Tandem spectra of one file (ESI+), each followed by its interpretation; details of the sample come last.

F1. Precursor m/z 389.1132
strong (>30%): 223.0633 [C8H15O5S+] 225.0409 226.0424
medium (5-30%): 95.0809 149.1328 [C11H17+] 167.0527 [C9H11OS+] 227.0252 285.0063 299.0654 [C10H16N2NaO5S+ loss of C7H6] 387.2318
Which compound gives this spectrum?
Ion formula probably C17H22N2NaO5S+. Estimated probability 0.57. Retention time: 708 s.

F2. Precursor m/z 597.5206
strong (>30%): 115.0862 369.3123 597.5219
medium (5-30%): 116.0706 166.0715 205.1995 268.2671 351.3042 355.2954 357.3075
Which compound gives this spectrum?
Small ions: 166.0715 C6H8N5O+, 116.0706 C5H10NO2+, 115.0862 C5H11N2O+. Formula: undetermined. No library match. Retention time: 724 s.

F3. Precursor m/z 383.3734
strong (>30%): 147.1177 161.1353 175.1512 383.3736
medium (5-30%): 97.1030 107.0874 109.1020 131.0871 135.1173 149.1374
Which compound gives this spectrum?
Formula: undetermined. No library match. Retention time: 565 s.

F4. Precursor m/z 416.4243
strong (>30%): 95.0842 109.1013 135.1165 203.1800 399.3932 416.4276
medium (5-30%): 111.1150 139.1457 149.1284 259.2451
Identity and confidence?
Small ions: 149.1284 C6H17N2O2+, 135.1165 C10H15+. Formula: undetermined. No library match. Retention time: 711 s.

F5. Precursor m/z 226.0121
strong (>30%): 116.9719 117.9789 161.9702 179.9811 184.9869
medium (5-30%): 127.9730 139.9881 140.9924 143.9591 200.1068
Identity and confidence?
Likely inorganic or metal-containing ion. Estimated probability 0.80. Retention time: 757 s.

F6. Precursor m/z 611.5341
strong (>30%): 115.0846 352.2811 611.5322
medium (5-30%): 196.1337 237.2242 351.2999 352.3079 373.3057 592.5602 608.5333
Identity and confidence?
Formula: undetermined. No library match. Retention time: 724 s.

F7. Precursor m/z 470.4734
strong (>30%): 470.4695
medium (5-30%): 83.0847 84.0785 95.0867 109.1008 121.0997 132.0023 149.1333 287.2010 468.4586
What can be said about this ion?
Small ions: 109.1008 C8H13+, 83.0847 C6H11+. Formula: undetermined. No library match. Retention time: 605 s.

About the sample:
Source: Homo sapiens
MS platform: maXis
Sample: material: feces (swab extract); extract: 90% ethanol-water
Data set: AMG Veg 500 09222016
